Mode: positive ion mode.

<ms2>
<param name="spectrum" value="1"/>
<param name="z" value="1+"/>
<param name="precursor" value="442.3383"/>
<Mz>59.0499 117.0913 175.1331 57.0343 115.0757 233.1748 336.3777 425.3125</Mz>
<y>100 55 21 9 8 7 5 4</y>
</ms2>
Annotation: [M+NH4]+ of C21H44O8, probably PPG (7), CC(O)COC(C)COC(C)COC(C)COC(C)COC(C)COC(C)CO. RT = 6.3 min.
Structure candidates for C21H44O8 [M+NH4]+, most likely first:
  0.86 PPG (7), CC(O)COC(C)COC(C)COC(C)COC(C)COC(C)COC(C)CO
  0.03 CC(O)COCC(C)OCC(C)OCC(C)OCC(C)OCC(C)OCC(C)O
  0.11 none of these
Fragment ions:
  57.0343 C3H5O+
  59.0499 C3H7O+
  115.0757 C6H11O2+
  117.0913 C6H13O2+
  175.1331 C9H19O3+
  233.1748 C12H25O4+
  425.3125 C21H45O8+ (NH3 lost)

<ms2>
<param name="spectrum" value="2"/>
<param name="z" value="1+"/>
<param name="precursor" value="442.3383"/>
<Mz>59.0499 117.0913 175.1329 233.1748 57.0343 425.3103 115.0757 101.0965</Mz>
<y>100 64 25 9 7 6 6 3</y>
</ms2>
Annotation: [M+NH4]+ of C21H44O8, probably PPG (7), CC(O)COC(C)COC(C)COC(C)COC(C)COC(C)COC(C)CO. Class: Organooxygen compounds. RT = 6.2 min.
Structure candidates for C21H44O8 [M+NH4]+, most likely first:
  0.86 PPG (7), CC(O)COC(C)COC(C)COC(C)COC(C)COC(C)COC(C)CO
  0.03 CC(O)COCC(C)OCC(C)OCC(C)OCC(C)OCC(C)OCC(C)O
  0.11 none of these
Fragment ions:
  57.0343 C3H5O+
  59.0499 C3H7O+
  115.0757 C6H11O2+
  117.0913 C6H13O2+
  175.1329 C9H19O3+
  233.1748 C12H25O4+
  425.3103 C21H45O8+ (NH3 lost)

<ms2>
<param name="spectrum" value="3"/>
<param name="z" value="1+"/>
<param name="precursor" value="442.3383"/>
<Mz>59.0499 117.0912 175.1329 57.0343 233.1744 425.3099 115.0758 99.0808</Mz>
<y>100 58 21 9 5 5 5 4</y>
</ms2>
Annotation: [M+NH4]+ of C21H44O8, probably PPG (7), CC(O)COC(C)COC(C)COC(C)COC(C)COC(C)COC(C)CO. Class: Organooxygen compounds. RT = 6.2 min.
Structure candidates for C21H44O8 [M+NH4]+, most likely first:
  0.86 PPG (7), CC(O)COC(C)COC(C)COC(C)COC(C)COC(C)COC(C)CO
  0.03 CC(O)COCC(C)OCC(C)OCC(C)OCC(C)OCC(C)OCC(C)O
  0.11 none of these
Fragment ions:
  57.0343 C3H5O+
  59.0499 C3H7O+
  99.0808 C6H11O+
  115.0758 C6H11O2+
  117.0912 C6H13O2+
  175.1329 C9H19O3+
  233.1744 C12H25O4+
  425.3099 C21H45O8+ (NH3 lost)

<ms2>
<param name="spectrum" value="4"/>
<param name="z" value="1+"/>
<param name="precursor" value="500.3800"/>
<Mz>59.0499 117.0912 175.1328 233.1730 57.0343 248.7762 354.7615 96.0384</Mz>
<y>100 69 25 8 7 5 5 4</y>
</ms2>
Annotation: [M+NH4]+ of C24H50O9, probably PPG (8), CC(O)COC(C)COC(C)COC(C)COC(C)COC(C)COC(C)COC(C)CO. Class: Organooxygen compounds. RT = 6.6 min.
Structure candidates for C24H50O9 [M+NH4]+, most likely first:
  0.72 PPG (8), CC(O)COC(C)COC(C)COC(C)COC(C)COC(C)COC(C)COC(C)CO
  0.06 CC(O)COC(C)COC(C)COC(C)COCC(C)OCC(C)OCC(C)OCC(C)O
  0.22 none of these
Fragment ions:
  57.0343 C3H5O+
  59.0499 C3H7O+
  117.0912 C6H13O2+
  175.1328 C9H19O3+

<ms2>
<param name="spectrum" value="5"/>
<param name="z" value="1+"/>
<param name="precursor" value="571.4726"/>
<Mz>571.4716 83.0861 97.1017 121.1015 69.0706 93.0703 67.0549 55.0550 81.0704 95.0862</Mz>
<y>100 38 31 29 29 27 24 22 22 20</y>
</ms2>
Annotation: Ion formula probably C37H63O4+. RT = 6.7 min.
Fragment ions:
  55.0550 C4H7+
  67.0549 C5H7+
  69.0706 C5H9+
  81.0704 C6H9+
  83.0861 C6H11+
  93.0703 C7H9+
  95.0862 C7H11+
  97.1017 C7H13+
  121.1015 C9H13+
  571.4716 C37H63O4+ precursor

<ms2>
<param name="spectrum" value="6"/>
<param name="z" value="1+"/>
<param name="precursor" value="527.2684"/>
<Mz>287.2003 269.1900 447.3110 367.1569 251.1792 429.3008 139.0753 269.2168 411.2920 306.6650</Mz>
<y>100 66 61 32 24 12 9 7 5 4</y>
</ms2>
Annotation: Losses from the precursor: SO3 to 447.3110. Candidate ion formulas, none certain: C27H45O6P2+ (92% of fragment height). RT = 6.2 min

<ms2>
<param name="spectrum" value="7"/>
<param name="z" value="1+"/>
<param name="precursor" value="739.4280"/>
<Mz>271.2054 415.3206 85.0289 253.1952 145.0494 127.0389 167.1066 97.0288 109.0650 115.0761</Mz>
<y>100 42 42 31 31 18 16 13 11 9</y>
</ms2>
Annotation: [M+H]+ of C39H62O13; a weak lead is Funkioside C, CC1CCC2(OC1)OC1CC3C4CC=C5CC(OC6OC(CO)C(OC7OC(CO)C(O)C(O)C7O)C(O)C6O)CCC5(C)C4CCC3(C)C1C2C or something close to it. Class: Steroids and steroid derivatives. RT = 5.9 min.
Structure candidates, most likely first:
  0.06 Funkioside C, CC1CCC2(OC1)OC1CC3C4CC=C5CC(OC6OC(CO)C(OC7OC(CO)C(O)C(O)C7O)C(O)C6O)CCC5(C)C4CCC3(C)C1C2C as [M+H]+
  0.05 Melongoside F, CC1CCC2(OC1)OC1CC3C4CC=C5CC(OC6OC(CO)C(O)C(O)C6OC6OC(CO)C(O)C(O)C6O)CCC5(C)C4CCC3(C)C1C2C as [M+H]+
  0.03 CC1CCC2(OC1)OC1CC3C4CC=C5CC(OC6OC(CO)C(O)C(OC7OC(CO)C(O)C(O)C7O)C6O)CCC5(C)C4CCC3(C)C1C2C as [M+H]+
  0.03 CC1CCC2(OC1)OC1C(O)C3C4CCC5CC(OC6OC(CO)C(O)C(O)C6OC6OC(CO)C(O)C(O)C6O)CCC5(C)C4CCC3(C)C1C2C as [M+H-H2O]+
  0.03 CC(CCC1(O)OC2CC3C4CC=C5CC(OC6OC(CO)C(O)C(O)C6O)CCC5(C)C4CCC3(C)C2C1C)COC1OC(CO)C(O)C(O)C1O as [M+H-H2O]+
  0.80 none of these
Fragment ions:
  85.0289 C4H5O2+
  97.0288 C5H5O2+
  109.0650 C7H9O+
  115.0761 C6H11O2+
  127.0389 C6H7O3+
  145.0494 C6H9O4+
  167.1066 C10H15O2+
  253.1952 C19H25+
  271.2054 C19H27O+
  415.3206 C27H43O3+

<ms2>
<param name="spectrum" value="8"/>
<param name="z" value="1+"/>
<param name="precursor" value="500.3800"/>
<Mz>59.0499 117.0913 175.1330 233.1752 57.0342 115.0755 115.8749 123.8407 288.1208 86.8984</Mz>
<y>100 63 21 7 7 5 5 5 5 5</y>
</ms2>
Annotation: [M+NH4]+ of C24H50O9, probably PPG (8), CC(O)COC(C)COC(C)COC(C)COC(C)COC(C)COC(C)COC(C)CO. Class: Organooxygen compounds. RT = 6.6 min.
Structure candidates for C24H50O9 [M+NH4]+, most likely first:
  0.72 PPG (8), CC(O)COC(C)COC(C)COC(C)COC(C)COC(C)COC(C)COC(C)CO
  0.06 CC(O)COC(C)COC(C)COC(C)COCC(C)OCC(C)OCC(C)OCC(C)O
  0.22 none of these
Fragment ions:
  57.0342 C3H5O+
  59.0499 C3H7O+
  115.0755 C6H11O2+
  117.0913 C6H13O2+
  175.1330 C9H19O3+
  233.1752 C12H25O4+

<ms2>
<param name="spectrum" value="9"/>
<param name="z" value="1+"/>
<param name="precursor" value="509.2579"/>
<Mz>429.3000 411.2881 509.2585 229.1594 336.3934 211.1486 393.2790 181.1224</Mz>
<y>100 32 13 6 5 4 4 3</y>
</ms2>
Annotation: Ion C27H41O7S+, likely [M+H]+ of C27H40O7S; structure open. RT = 6.3 min.
Structure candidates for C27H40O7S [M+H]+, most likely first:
  0.09 C=C1CCC2(OC1)OC1CC3C4CC=C5CC(O)CC(OS(=O)(=O)O)C5(C)C4CCC3(C)C1C2C (in silico)
  0.04 C=C1CCC2(OC1)OC1CC3C4CC=C5CC(OS(=O)(=O)O)CC(O)C5(C)C4CCC3(C)C1C2C (in silico)
  0.87 none of these
Fragment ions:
  211.1486 C16H19+
  229.1594 C16H21O+
  411.2881 C27H39O3+ (H2O4S lost)
  429.3000 C27H41O4+ (SO3 lost)
  509.2585 C27H41O7S+ precursor

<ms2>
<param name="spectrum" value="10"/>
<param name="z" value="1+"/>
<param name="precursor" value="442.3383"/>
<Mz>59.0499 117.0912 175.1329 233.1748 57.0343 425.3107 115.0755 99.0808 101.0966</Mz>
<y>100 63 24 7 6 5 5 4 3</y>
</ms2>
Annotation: [M+NH4]+ of C21H44O8, probably PPG (7), CC(O)COC(C)COC(C)COC(C)COC(C)COC(C)COC(C)CO. Class: Organooxygen compounds. RT = 6.2 min.
Structure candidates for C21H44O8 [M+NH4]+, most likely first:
  0.86 PPG (7), CC(O)COC(C)COC(C)COC(C)COC(C)COC(C)COC(C)CO
  0.03 CC(O)COCC(C)OCC(C)OCC(C)OCC(C)OCC(C)OCC(C)O
  0.11 none of these
Fragment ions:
  57.0343 C3H5O+
  59.0499 C3H7O+
  115.0755 C6H11O2+
  117.0912 C6H13O2+
  175.1329 C9H19O3+
  233.1748 C12H25O4+
  425.3107 C21H45O8+ (NH3 lost)

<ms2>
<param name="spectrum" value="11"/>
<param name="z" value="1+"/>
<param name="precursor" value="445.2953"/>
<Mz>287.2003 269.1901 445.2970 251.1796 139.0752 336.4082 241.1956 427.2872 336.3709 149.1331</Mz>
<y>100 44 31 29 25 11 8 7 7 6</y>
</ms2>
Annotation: Ion C27H41O5+, likely [M+H]+ of C27H40O5; structure open. Class: Steroids and steroid derivatives. RT = 6.3 min.
Structure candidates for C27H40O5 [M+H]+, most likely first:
  0.14 C=C1COC2(OC3CC4C5CC=C6CC(O)CC(O)C6(C)C5CCC4(C)C3C2C)C(O)C1
  0.86 none of these
Fragment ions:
  139.0752 C8H11O2+
  149.1331 C11H17+
  241.1956 C18H25+
  251.1796 C19H23+
  269.1901 C19H25O+
  287.2003 C19H27O2+
  445.2970 C27H41O5+ precursor

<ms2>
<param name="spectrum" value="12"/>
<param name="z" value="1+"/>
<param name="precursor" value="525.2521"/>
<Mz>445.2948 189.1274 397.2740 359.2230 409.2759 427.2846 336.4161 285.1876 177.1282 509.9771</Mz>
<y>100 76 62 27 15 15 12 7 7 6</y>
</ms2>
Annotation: Ion formula probably C27H41O8S+. RT = 6.1 min.
Fragment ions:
  177.1282 C12H17O+
  189.1274 C13H17O+
  285.1876 C16H29O2S+
  359.2230 C22H31O4+
  397.2740 C26H37O3+
  409.2759 C24H41O3S+
  427.2846 C27H39O4+ (H2O4S lost)
  445.2948 C27H41O5+ (SO3 lost)

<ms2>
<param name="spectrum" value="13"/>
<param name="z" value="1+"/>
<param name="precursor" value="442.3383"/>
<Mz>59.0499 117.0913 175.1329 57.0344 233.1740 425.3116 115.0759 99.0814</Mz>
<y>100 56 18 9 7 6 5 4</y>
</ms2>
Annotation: [M+NH4]+ of C21H44O8, probably PPG (7), CC(O)COC(C)COC(C)COC(C)COC(C)COC(C)COC(C)CO. Class: Organooxygen compounds. RT = 6.2 min.
Structure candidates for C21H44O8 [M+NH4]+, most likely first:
  0.86 PPG (7), CC(O)COC(C)COC(C)COC(C)COC(C)COC(C)COC(C)CO
  0.03 CC(O)COCC(C)OCC(C)OCC(C)OCC(C)OCC(C)OCC(C)O
  0.11 none of these
Fragment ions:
  57.0344 C3H5O+
  59.0499 C3H7O+
  99.0814 C6H11O+
  115.0759 C6H11O2+
  117.0913 C6H13O2+
  175.1329 C9H19O3+
  233.1740 C12H25O4+
  425.3116 C21H45O8+ (NH3 lost)

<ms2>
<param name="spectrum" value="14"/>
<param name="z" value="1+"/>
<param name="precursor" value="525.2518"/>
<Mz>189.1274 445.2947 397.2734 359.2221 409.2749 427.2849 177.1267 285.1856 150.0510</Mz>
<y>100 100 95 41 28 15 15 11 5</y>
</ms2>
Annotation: Ion formula probably C27H41O8S+. RT = 6.1 min.
Fragment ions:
  177.1267 C12H17O+
  189.1274 C13H17O+
  285.1856 C19H25O2+
  359.2221 C22H31O4+
  397.2734 C26H37O3+
  427.2849 C27H39O4+ (H2O4S lost)
  445.2947 C27H41O5+ (SO3 lost)

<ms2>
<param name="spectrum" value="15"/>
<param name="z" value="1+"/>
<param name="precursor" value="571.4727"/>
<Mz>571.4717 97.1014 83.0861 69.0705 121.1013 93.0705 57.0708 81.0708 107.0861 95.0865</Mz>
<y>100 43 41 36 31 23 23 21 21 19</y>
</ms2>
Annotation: Ion formula probably C37H63O4+. RT = 6.8 min.
Fragment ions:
  57.0708 C4H9+
  69.0705 C5H9+
  81.0708 C6H9+
  83.0861 C6H11+
  93.0705 C7H9+
  95.0865 C7H11+
  97.1014 C7H13+
  107.0861 C8H11+
  121.1013 C9H13+
  571.4717 C37H63O4+ precursor

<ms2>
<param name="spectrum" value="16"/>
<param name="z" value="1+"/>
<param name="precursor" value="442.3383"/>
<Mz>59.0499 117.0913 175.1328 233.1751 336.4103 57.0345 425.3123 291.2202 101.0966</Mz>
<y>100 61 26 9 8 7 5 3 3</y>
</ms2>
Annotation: [M+NH4]+ of C21H44O8, probably PPG (7), CC(O)COC(C)COC(C)COC(C)COC(C)COC(C)COC(C)CO. Class: Organooxygen compounds. RT = 6.1 min.
Structure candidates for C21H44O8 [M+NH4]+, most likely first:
  0.86 PPG (7), CC(O)COC(C)COC(C)COC(C)COC(C)COC(C)COC(C)CO
  0.03 CC(O)COCC(C)OCC(C)OCC(C)OCC(C)OCC(C)OCC(C)O
  0.11 none of these
Fragment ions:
  57.0345 C3H5O+
  59.0499 C3H7O+
  117.0913 C6H13O2+
  175.1328 C9H19O3+
  233.1751 C12H25O4+
  425.3123 C21H45O8+ (NH3 lost)

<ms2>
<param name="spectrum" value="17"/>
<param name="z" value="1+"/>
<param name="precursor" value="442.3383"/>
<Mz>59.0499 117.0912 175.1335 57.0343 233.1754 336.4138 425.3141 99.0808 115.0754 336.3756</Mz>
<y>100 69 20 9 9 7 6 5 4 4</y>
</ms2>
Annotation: [M+NH4]+ of C21H44O8, probably PPG (7), CC(O)COC(C)COC(C)COC(C)COC(C)COC(C)COC(C)CO. Class: Organooxygen compounds. RT = 6.3 min.
Structure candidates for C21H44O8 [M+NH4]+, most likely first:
  0.85 PPG (7), CC(O)COC(C)COC(C)COC(C)COC(C)COC(C)COC(C)CO
  0.03 CC(O)COCC(C)OCC(C)OCC(C)OCC(C)OCC(C)OCC(C)O
  0.12 none of these
Fragment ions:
  57.0343 C3H5O+
  59.0499 C3H7O+
  99.0808 C6H11O+
  115.0754 C6H11O2+
  117.0912 C6H13O2+
  175.1335 C9H19O3+
  233.1754 C12H25O4+

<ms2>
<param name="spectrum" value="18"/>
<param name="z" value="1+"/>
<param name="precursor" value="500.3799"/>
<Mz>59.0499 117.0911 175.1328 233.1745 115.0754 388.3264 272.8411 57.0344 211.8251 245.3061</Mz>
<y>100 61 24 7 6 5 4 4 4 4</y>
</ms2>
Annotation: [M+NH4]+ of C24H50O9, probably PPG (8), CC(O)COC(C)COC(C)COC(C)COC(C)COC(C)COC(C)COC(C)CO. Class: Organooxygen compounds. RT = 6.7 min.
Structure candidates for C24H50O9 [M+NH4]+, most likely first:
  0.72 PPG (8), CC(O)COC(C)COC(C)COC(C)COC(C)COC(C)COC(C)COC(C)CO
  0.06 CC(O)COC(C)COC(C)COC(C)COCC(C)OCC(C)OCC(C)OCC(C)O
  0.22 none of these
Fragment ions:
  57.0344 C3H5O+
  59.0499 C3H7O+
  115.0754 C6H11O2+
  117.0911 C6H13O2+
  175.1328 C9H19O3+
  233.1745 C12H25O4+

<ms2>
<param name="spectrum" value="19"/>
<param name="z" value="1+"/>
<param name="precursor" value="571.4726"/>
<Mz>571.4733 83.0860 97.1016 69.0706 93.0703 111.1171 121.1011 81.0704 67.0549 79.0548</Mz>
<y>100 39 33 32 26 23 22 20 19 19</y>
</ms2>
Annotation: Ion formula probably C37H63O4+. RT = 6.7 min.
Fragment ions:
  67.0549 C5H7+
  69.0706 C5H9+
  79.0548 C6H7+
  81.0704 C6H9+
  83.0860 C6H11+
  93.0703 C7H9+
  97.1016 C7H13+
  111.1171 C8H15+
  121.1011 C9H13+
  571.4733 C37H63O4+ precursor

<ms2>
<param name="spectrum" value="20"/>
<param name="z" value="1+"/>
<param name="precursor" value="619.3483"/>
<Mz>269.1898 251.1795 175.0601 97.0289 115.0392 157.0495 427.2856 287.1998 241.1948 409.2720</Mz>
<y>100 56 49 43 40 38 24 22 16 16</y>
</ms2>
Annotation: Ion C34H51O10+, likely [M+H]+ of C34H50O10; structure open. Class: Steroids and steroid derivatives. RT = 6.0 min.
Fragment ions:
  97.0289 C5H5O2+
  115.0392 C5H7O3+
  157.0495 C7H9O4+
  175.0601 C7H11O5+
  241.1948 C18H25+
  251.1795 C19H23+
  269.1898 C19H25O+
  287.1998 C19H27O2+
  409.2720 C27H37O3+
  427.2856 C27H39O4+

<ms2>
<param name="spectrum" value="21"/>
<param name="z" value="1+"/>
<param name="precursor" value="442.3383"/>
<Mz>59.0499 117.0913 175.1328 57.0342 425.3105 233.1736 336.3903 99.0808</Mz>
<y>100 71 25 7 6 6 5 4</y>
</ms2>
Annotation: [M+NH4]+ of C21H44O8, probably PPG (7), CC(O)COC(C)COC(C)COC(C)COC(C)COC(C)COC(C)CO. Class: Organooxygen compounds. RT = 6.1 min.
Structure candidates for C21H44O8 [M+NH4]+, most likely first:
  0.86 PPG (7), CC(O)COC(C)COC(C)COC(C)COC(C)COC(C)COC(C)CO
  0.03 CC(O)COCC(C)OCC(C)OCC(C)OCC(C)OCC(C)OCC(C)O
  0.11 none of these
Fragment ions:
  57.0342 C3H5O+
  59.0499 C3H7O+
  99.0808 C6H11O+
  117.0913 C6H13O2+
  175.1328 C9H19O3+
  233.1736 C12H25O4+
  425.3105 C21H45O8+ (NH3 lost)

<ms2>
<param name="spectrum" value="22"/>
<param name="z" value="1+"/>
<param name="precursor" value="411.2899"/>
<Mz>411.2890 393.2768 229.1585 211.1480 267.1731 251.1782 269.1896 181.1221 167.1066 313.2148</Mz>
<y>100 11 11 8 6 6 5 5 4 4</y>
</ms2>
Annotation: Ion formula C27H39O3+; adduct and structure open. RT = 6.0 min.
Fragment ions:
  167.1066 C10H15O2+
  181.1221 C11H17O2+
  211.1480 C16H19+
  229.1585 C16H21O+
  267.1731 C19H23O+
  269.1896 C19H25O+
  313.2148 C21H29O2+ (C6H10O lost)
  411.2890 C27H39O3+ precursor

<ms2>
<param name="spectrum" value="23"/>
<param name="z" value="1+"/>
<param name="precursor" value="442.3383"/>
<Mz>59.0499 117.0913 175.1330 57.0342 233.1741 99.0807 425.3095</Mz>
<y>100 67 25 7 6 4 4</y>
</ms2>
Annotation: [M+NH4]+ of C21H44O8, probably PPG (7), CC(O)COC(C)COC(C)COC(C)COC(C)COC(C)COC(C)CO. Class: Organooxygen compounds. RT = 6.1 min.
Structure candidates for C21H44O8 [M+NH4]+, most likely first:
  0.86 PPG (7), CC(O)COC(C)COC(C)COC(C)COC(C)COC(C)COC(C)CO
  0.03 CC(O)COCC(C)OCC(C)OCC(C)OCC(C)OCC(C)OCC(C)O
  0.11 none of these
Fragment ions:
  57.0342 C3H5O+
  59.0499 C3H7O+
  117.0913 C6H13O2+
  175.1330 C9H19O3+
  233.1741 C12H25O4+

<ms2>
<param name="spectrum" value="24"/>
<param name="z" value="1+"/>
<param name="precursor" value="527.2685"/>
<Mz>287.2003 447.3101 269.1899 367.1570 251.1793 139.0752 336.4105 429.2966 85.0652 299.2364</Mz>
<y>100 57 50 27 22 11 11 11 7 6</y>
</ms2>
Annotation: Losses from the precursor: SO3 to 447.3101. Fragments with one fitting formula: 85.0652 C5H9O+. Candidate ion formulas, none certain: C27H45O6P2+ (82% of fragment height). RT = 6.2 min

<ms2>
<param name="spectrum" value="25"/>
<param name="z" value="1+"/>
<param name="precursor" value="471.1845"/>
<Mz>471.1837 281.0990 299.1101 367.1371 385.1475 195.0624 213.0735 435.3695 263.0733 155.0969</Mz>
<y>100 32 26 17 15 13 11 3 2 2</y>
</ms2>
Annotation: [M+Na]+ of C20H32O11, probably CC(O)CC(=O)OC(C)CC(=O)OC(C)CC(=O)OC(C)CC(=O)OC(C)CC(=O)O. Class: Carboxylic acids and derivatives. RT = 6.3 min.
Structure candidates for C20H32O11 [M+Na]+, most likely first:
  0.78 CC(O)CC(=O)OC(C)CC(=O)OC(C)CC(=O)OC(C)CC(=O)OC(C)CC(=O)O
  0.22 none of these
Fragment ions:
  195.0624 C8H12NaO4+
  213.0735 C8H14NaO5+
  263.0733 C8H16NaO8+
  281.0990 C12H18NaO6+
  299.1101 C12H20NaO7+
  471.1837 C20H32NaO11+ precursor

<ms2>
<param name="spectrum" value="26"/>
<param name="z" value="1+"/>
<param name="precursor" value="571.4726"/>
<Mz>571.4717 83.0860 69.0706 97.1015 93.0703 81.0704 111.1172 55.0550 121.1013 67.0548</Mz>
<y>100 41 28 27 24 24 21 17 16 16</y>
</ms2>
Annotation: Ion formula probably C37H63O4+. RT = 6.7 min.
Fragment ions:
  55.0550 C4H7+
  67.0548 C5H7+
  69.0706 C5H9+
  81.0704 C6H9+
  83.0860 C6H11+
  93.0703 C7H9+
  97.1015 C7H13+
  111.1172 C8H15+
  121.1013 C9H13+
  571.4717 C37H63O4+ precursor

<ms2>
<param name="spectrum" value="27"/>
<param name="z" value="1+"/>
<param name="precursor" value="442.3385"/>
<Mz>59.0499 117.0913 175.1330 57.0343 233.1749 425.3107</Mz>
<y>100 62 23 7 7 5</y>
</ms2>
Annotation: [M+NH4]+ of C21H44O8, probably PPG (7), CC(O)COC(C)COC(C)COC(C)COC(C)COC(C)COC(C)CO. Class: Organooxygen compounds. RT = 6.1 min.
Structure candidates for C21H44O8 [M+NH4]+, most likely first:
  0.86 PPG (7), CC(O)COC(C)COC(C)COC(C)COC(C)COC(C)COC(C)CO
  0.03 CC(O)COCC(C)OCC(C)OCC(C)OCC(C)OCC(C)OCC(C)O
  0.11 none of these
Fragment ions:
  57.0343 C3H5O+
  59.0499 C3H7O+
  117.0913 C6H13O2+
  175.1330 C9H19O3+
  233.1749 C12H25O4+
  425.3107 C21H45O8+ (NH3 lost)

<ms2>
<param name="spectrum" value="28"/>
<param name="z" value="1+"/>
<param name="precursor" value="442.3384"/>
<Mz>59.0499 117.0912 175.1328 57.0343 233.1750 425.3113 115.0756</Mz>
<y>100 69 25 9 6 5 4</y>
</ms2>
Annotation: [M+NH4]+ of C21H44O8, probably PPG (7), CC(O)COC(C)COC(C)COC(C)COC(C)COC(C)COC(C)CO. RT = 6.2 min.
Structure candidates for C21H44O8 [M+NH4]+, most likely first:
  0.86 PPG (7), CC(O)COC(C)COC(C)COC(C)COC(C)COC(C)COC(C)CO
  0.03 CC(O)COCC(C)OCC(C)OCC(C)OCC(C)OCC(C)OCC(C)O
  0.11 none of these
Fragment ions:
  57.0343 C3H5O+
  59.0499 C3H7O+
  117.0912 C6H13O2+
  175.1328 C9H19O3+
  233.1750 C12H25O4+
  425.3113 C21H45O8+ (NH3 lost)

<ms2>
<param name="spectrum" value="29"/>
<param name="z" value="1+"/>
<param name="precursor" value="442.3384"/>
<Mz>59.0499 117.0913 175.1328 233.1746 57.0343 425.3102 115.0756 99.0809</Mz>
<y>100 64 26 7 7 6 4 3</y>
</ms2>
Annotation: [M+NH4]+ of C21H44O8, probably PPG (7), CC(O)COC(C)COC(C)COC(C)COC(C)COC(C)COC(C)CO. Class: Organooxygen compounds. RT = 6.2 min.
Structure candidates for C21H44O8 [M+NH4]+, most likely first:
  0.86 PPG (7), CC(O)COC(C)COC(C)COC(C)COC(C)COC(C)COC(C)CO
  0.03 CC(O)COCC(C)OCC(C)OCC(C)OCC(C)OCC(C)OCC(C)O
  0.11 none of these
Fragment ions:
  57.0343 C3H5O+
  59.0499 C3H7O+
  115.0756 C6H11O2+
  117.0913 C6H13O2+
  175.1328 C9H19O3+
  233.1746 C12H25O4+
  425.3102 C21H45O8+ (NH3 lost)

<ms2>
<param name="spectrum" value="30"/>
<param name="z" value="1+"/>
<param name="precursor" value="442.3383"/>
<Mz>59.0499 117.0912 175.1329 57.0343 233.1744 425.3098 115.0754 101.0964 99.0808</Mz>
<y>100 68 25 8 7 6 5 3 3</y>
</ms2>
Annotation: [M+NH4]+ of C21H44O8, probably PPG (7), CC(O)COC(C)COC(C)COC(C)COC(C)COC(C)COC(C)CO. Class: Organooxygen compounds. RT = 6.2 min.
Structure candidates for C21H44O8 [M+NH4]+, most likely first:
  0.86 PPG (7), CC(O)COC(C)COC(C)COC(C)COC(C)COC(C)COC(C)CO
  0.03 CC(O)COCC(C)OCC(C)OCC(C)OCC(C)OCC(C)OCC(C)O
  0.11 none of these
Fragment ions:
  57.0343 C3H5O+
  59.0499 C3H7O+
  115.0754 C6H11O2+
  117.0912 C6H13O2+
  175.1329 C9H19O3+
  233.1744 C12H25O4+
  425.3098 C21H45O8+ (NH3 lost)

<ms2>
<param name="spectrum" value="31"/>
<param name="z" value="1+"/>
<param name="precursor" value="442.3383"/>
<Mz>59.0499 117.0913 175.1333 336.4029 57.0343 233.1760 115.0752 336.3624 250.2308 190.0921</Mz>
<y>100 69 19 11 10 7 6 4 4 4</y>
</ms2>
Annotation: [M+NH4]+ of C21H44O8, probably PPG (7), CC(O)COC(C)COC(C)COC(C)COC(C)COC(C)COC(C)CO. Class: Organooxygen compounds. RT = 6.3 min.
Structure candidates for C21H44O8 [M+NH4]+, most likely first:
  0.85 PPG (7), CC(O)COC(C)COC(C)COC(C)COC(C)COC(C)COC(C)CO
  0.03 CC(O)COCC(C)OCC(C)OCC(C)OCC(C)OCC(C)OCC(C)O
  0.12 none of these
Fragment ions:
  57.0343 C3H5O+
  59.0499 C3H7O+
  115.0752 C6H11O2+
  117.0913 C6H13O2+
  175.1333 C9H19O3+
  233.1760 C12H25O4+

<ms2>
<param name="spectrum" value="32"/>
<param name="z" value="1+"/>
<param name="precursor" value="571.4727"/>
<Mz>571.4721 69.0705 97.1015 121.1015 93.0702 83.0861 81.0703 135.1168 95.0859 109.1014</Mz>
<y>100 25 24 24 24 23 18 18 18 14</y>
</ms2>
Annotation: Ion formula probably C37H63O4+. RT = 6.8 min.
Fragment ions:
  69.0705 C5H9+
  81.0703 C6H9+
  83.0861 C6H11+
  93.0702 C7H9+
  95.0859 C7H11+
  97.1015 C7H13+
  109.1014 C8H13+
  121.1015 C9H13+
  135.1168 C10H15+
  571.4721 C37H63O4+ precursor

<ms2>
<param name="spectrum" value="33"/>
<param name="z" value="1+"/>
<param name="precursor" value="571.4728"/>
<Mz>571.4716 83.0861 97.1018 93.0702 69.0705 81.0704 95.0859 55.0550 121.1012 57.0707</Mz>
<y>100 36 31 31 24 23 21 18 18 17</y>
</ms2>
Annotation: Ion formula probably C37H63O4+. RT = 6.7 min.
Fragment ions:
  55.0550 C4H7+
  57.0707 C4H9+
  69.0705 C5H9+
  81.0704 C6H9+
  83.0861 C6H11+
  93.0702 C7H9+
  95.0859 C7H11+
  97.1018 C7H13+
  121.1012 C9H13+
  571.4716 C37H63O4+ precursor

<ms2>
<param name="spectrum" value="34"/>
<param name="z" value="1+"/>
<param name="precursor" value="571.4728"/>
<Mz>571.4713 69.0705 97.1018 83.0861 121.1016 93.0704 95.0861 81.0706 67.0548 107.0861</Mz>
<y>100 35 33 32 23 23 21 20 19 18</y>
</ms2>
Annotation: Ion formula probably C37H63O4+. RT = 6.7 min.
Fragment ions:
  67.0548 C5H7+
  69.0705 C5H9+
  81.0706 C6H9+
  83.0861 C6H11+
  93.0704 C7H9+
  95.0861 C7H11+
  97.1018 C7H13+
  107.0861 C8H11+
  121.1016 C9H13+
  571.4713 C37H63O4+ precursor

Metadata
Organism or sample type: Albuca bracteata
Instrument: Orbitrap Fusion
Setting: botanical garden, adult live plants
Material: leaf
Title: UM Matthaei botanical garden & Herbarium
